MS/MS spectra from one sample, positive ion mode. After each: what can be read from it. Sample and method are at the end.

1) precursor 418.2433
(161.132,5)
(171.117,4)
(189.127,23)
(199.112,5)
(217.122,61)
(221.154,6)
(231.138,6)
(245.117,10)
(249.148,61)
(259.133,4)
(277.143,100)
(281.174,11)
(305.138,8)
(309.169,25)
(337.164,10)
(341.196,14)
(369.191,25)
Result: Ion C20H36NO8+, likely [M+NH4]+ of C20H32O8; structure open. Some main peaks are unassigned, so the spectrum may be mixed. Retention time: 279 s.

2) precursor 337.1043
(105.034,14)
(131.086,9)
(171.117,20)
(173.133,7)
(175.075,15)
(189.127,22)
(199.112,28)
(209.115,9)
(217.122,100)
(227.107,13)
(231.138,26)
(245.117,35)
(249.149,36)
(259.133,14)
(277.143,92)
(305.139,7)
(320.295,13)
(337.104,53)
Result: Ion formula probably C15H22KO6+. Estimated probability 0.57. Retention time: 283 s.
Annotated peaks: m/z 105.034 C7H5O+; m/z 131.086 C10H11+; m/z 171.117 C13H15+; m/z 173.133 C13H17+; m/z 175.075 C11H11O2+; m/z 189.127 C13H17O+; m/z 199.112 C14H15O+; m/z 217.122 C14H17O2+; m/z 227.107 C15H15O2+; m/z 245.117 C15H17O3+; m/z 337.104 C15H22KO6+ (precursor)

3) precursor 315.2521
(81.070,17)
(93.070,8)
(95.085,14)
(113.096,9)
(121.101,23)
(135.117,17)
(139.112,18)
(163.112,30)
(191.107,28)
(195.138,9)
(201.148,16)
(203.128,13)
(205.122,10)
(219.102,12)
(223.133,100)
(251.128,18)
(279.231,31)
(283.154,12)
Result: Ion C18H35O4+, likely [M+H]+ of C18H34O4; structure open. Some main peaks are unassigned, so the spectrum may be mixed. Retention time: 285 s.

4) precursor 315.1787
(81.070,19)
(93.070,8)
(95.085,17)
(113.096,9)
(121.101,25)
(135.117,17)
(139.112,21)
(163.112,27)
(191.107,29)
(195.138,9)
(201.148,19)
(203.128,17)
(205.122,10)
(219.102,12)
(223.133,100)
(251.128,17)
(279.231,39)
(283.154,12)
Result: Ion C16H27O6+, likely [M+H]+ of C16H26O6; structure open. This scan alone may not settle the call. Estimated probability 0.79. Retention time: 286 s.
Annotated peaks: m/z 81.070 C6H9+; m/z 93.070 C7H9+; m/z 95.085 C7H11+; m/z 113.096 C7H13O+; m/z 121.101 C9H13+; m/z 135.117 C10H15+; m/z 139.112 C9H15O+; m/z 163.112 C11H15O+; m/z 195.138 C12H19O2+; m/z 201.148 C11H21O3+; m/z 203.128 C10H19O4+; m/z 205.122 C13H17O2+; m/z 219.102 C13H15O3+; m/z 223.133 C13H19O3+; m/z 251.128 C14H19O4+; m/z 283.154 C15H23O5+

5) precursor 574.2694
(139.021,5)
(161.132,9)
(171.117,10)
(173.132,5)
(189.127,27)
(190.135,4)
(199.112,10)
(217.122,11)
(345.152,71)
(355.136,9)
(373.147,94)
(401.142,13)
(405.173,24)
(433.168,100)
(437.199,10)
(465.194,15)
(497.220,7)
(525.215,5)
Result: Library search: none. Candidate ion formulas, none certain: C36H36N3O4+, score 0.11. Low-mass fragments fit 171.117 C13H15+, 161.132 C12H17+. Retention time: 294 s.

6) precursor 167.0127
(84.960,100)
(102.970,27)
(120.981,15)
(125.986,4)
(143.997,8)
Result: Reads as inorganic or metal-containing ion. Estimated probability 0.80. Retention time: 297 s.

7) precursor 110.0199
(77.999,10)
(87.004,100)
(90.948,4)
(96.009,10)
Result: Likely magnesium adduct ion: MgC2H4N3O+. Estimated probability 0.92. Retention time: 297 s.

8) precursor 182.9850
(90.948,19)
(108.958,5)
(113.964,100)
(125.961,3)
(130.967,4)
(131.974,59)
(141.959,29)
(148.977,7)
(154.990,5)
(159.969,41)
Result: Reads as inorganic or metal-containing ion. Estimated probability 0.80. Retention time: 302 s.

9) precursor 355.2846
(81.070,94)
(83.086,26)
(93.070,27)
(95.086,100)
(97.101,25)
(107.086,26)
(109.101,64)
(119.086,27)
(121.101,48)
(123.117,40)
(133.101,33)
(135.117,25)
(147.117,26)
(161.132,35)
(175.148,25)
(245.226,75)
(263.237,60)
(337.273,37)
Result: Ion C21H39O4+, likely [M+H]+ of C21H38O4; structure open. Estimated probability 0.94. Retention time: 303 s.
Annotated peaks: m/z 81.070 C6H9+; m/z 83.086 C6H11+; m/z 93.070 C7H9+; m/z 95.086 C7H11+; m/z 97.101 C7H13+; m/z 107.086 C8H11+; m/z 109.101 C8H13+; m/z 119.086 C9H11+; m/z 121.101 C9H13+; m/z 123.117 C9H15+; m/z 133.101 C10H13+; m/z 135.117 C10H15+; m/z 147.117 C11H15+; m/z 161.132 C12H17+; m/z 175.148 C13H19+; m/z 245.226 C18H29+; m/z 263.237 C18H31O+; m/z 337.273 C21H37O3+

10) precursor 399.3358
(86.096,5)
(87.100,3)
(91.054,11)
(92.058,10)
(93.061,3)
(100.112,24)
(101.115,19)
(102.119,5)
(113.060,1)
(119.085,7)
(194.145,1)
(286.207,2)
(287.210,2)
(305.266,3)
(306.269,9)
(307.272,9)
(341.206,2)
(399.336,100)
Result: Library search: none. No formula scored well. Low-mass fragments fit 119.085 C9H11+, 100.112 C6H14N+, 91.054 C7H7+, 86.096 C5H12N+. Retention time: 305 s.

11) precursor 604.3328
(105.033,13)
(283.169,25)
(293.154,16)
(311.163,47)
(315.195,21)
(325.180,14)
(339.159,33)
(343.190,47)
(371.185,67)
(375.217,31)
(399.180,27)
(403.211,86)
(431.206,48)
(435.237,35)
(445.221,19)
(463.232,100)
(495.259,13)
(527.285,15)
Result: Ion formula probably C29H50NO12+. This scan alone may not settle the call. Some main peaks are unassigned, so the spectrum may be mixed. Retention time: 306 s.

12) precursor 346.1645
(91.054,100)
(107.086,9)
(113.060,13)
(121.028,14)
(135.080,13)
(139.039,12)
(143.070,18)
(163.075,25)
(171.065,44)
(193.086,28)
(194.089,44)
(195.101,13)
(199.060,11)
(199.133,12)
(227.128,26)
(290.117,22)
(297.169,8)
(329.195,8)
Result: Ion formula probably C19H24NO5+. Estimated probability 0.79. Retention time: 307 s.
Annotated peaks: m/z 91.054 C7H7+; m/z 107.086 C8H11+; m/z 113.060 C6H9O2+; m/z 121.028 C7H5O2+; m/z 135.080 C9H11O+; m/z 139.039 C7H7O3+; m/z 143.070 C7H11O3+; m/z 163.075 C10H11O2+; m/z 171.065 C8H11O4+; m/z 193.086 C11H13O3+; m/z 195.101 C11H15O3+; m/z 199.060 C9H11O5+; m/z 199.133 C11H19O3+; m/z 227.128 C12H19O4+

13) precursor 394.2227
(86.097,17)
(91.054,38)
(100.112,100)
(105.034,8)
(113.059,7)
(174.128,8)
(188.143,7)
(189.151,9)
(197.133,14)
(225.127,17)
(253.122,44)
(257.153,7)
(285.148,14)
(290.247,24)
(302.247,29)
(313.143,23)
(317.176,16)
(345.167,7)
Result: Ion formula probably C16H37NNaO6S+. This ion alone may not settle the call. Estimated probability 0.85. Retention time: 307 s.
Annotated peaks: m/z 86.097 C5H12N+; m/z 91.054 C7H7+; m/z 100.112 C6H14N+; m/z 105.034 C7H5O+; m/z 113.059 C6H9O2+; m/z 174.128 C12H16N+; m/z 188.143 C13H18N+; m/z 317.176 C14H30NaO4S+

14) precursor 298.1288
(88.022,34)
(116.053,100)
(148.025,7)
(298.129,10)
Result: Ion formula probably C15H24NOS2+. Estimated probability 0.51. Retention time: 309 s.
Annotated peaks: m/z 88.022 C3H6NS+; m/z 116.053 C5H10NS+; m/z 148.025 C5H10NS2+; m/z 298.129 C15H24NOS2+ (precursor)

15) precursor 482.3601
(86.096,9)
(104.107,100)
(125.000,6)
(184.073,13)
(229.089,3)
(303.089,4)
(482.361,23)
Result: Likely the lipid LPC O-16:0 (C24H52NO6P, [M+H]+). Estimated probability 0.83. Retention time: 309 s.
Annotated peaks: m/z 86.096 C5H12N+; m/z 104.107 C5H14NO+; m/z 125.000 C2H6O4P+; m/z 184.073 C5H15NO4P+; m/z 482.361 C24H53NO6P+ (precursor)

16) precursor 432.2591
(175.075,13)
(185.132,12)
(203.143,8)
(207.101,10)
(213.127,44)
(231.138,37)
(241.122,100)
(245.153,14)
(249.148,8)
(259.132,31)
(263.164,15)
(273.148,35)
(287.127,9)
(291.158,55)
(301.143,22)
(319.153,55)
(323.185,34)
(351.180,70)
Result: Ion formula probably C21H38NO8+. This ion alone may not settle the call. Estimated probability 0.74. Retention time: 310 s.
Annotated peaks: m/z 175.075 C11H11O2+; m/z 185.132 C14H17+; m/z 203.143 C14H19O+; m/z 207.101 C12H15O3+; m/z 213.127 C15H17O+; m/z 231.138 C15H19O2+; m/z 301.143 C18H21O4+; m/z 319.153 C18H23O5+; m/z 323.185 C18H27O5+; m/z 351.180 C19H27O6+

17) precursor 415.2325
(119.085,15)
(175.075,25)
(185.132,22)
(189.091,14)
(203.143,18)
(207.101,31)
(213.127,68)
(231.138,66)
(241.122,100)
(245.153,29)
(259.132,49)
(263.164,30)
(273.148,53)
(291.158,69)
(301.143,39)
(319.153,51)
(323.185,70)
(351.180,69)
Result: Ion C21H35O8+, likely [M+H]+ of C21H34O8; structure open. Estimated probability 0.82. Retention time: 310 s.
Annotated peaks: m/z 119.085 C9H11+; m/z 175.075 C11H11O2+; m/z 185.132 C14H17+; m/z 189.091 C12H13O2+; m/z 203.143 C14H19O+; m/z 207.101 C12H15O3+; m/z 213.127 C15H17O+; m/z 263.164 C16H23O3+; m/z 301.143 C18H21O4+; m/z 319.153 C18H23O5+; m/z 323.185 C18H27O5+; m/z 351.180 C19H27O6+

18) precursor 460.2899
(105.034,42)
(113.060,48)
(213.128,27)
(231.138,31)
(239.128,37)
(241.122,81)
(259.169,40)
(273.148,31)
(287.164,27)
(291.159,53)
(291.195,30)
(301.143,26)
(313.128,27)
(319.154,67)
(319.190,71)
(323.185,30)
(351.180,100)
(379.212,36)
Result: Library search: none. No formula scored well. Low-mass fragments fit 113.060 C6H9O2+. Retention time: 311 s.

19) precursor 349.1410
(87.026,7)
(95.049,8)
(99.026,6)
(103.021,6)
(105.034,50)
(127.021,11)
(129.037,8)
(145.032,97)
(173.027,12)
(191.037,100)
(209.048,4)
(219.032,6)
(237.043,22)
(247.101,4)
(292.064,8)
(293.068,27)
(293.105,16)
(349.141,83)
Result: Ion formula probably C20H22NaO4+. This ion alone may not settle the call. Some main peaks are unassigned, so the spectrum may be mixed. Retention time: 311 s.

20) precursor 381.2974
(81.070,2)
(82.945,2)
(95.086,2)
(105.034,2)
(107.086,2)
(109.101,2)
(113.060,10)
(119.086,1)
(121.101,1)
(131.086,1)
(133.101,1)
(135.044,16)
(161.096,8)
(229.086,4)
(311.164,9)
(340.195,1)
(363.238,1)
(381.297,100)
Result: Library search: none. No formula scored well. Low-mass fragments fit 133.101 C10H13+, 121.101 C9H13+, 113.060 C6H9O2+, 109.101 C8H13+, 107.086 C8H11+, 95.086 C7H11+, 81.070 C6H9+. Retention time: 316 s.

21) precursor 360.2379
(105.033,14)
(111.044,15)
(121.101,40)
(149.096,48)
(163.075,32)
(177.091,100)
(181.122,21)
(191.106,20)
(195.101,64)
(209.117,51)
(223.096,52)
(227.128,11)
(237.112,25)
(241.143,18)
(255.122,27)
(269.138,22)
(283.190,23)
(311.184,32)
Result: Ion formula probably C18H34NO6+. Estimated probability 0.59. Retention time: 317 s.
Annotated peaks: m/z 105.033 C7H5O+; m/z 111.044 C6H7O2+; m/z 121.101 C9H13+; m/z 149.096 C10H13O+; m/z 163.075 C10H11O2+; m/z 177.091 C11H13O2+; m/z 181.122 C11H17O2+; m/z 191.106 C12H15O2+; m/z 195.101 C11H15O3+; m/z 227.128 C12H19O4+; m/z 241.143 C13H21O4+; m/z 283.190 C16H27O4+; m/z 311.184 C17H27O5+

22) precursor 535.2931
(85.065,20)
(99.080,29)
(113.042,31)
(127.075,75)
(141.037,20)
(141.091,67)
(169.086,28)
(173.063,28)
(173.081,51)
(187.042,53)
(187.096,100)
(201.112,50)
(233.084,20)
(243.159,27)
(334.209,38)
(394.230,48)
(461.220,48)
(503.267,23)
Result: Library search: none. No formula scored well. Losses from the precursor: CH4O to 503.267. Low-mass fragments fit 141.091 C8H13O2+, 127.075 C7H11O2+, 99.080 C6H11O+, 85.065 C5H9O+. Retention time: 320 s.

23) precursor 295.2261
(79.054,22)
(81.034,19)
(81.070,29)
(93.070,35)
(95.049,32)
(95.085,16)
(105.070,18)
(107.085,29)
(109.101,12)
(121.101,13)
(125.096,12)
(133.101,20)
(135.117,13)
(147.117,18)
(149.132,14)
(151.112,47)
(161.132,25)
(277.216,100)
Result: Tentatively the lipid FA 18:3;O (C18H30O3, [M+H]+). Estimated probability 0.55. Retention time: 323 s.
Annotated peaks: m/z 79.054 C6H7+; m/z 81.034 C5H5O+; m/z 81.070 C6H9+; m/z 93.070 C7H9+; m/z 95.049 C6H7O+; m/z 95.085 C7H11+; m/z 105.070 C8H9+; m/z 107.085 C8H11+; m/z 109.101 C8H13+; m/z 121.101 C9H13+; m/z 125.096 C8H13O+; m/z 133.101 C10H13+; m/z 135.117 C10H15+; m/z 147.117 C11H15+; m/z 149.132 C11H17+; m/z 151.112 C10H15O+; m/z 161.132 C12H17+; m/z 277.216 C18H29O2+

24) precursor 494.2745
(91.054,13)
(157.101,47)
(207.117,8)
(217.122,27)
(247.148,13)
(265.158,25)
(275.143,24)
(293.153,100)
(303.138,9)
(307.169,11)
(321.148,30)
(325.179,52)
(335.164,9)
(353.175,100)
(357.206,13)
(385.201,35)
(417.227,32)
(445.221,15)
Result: Ion C26H40NO8+, likely [M+NH4]+ of C26H36O8; structure open. Some main peaks are unassigned, so the spectrum may be mixed. Retention time: 323 s.

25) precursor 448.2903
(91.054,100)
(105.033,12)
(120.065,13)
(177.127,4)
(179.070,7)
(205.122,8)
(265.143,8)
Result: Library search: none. Candidate ion formulas, none certain: C22H42NO8+, score 0.82. Top candidate: [M+NH4]+ of C22H38O8. Under C22H42NO8+: assigned ions: 205.122 C13H17O2+, 179.070 C10H11O3+, 105.033 C7H5O+, 91.054 C7H7+. Retention time: 327 s.

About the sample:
Organism or sample type: Homo sapiens
MS platform: Q Exactive
Material: tooth powder
Extract: methanol-water (1:1)
Clinical group: no disease reported
Method: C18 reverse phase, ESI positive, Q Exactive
Data set: phase2 1000 teeth
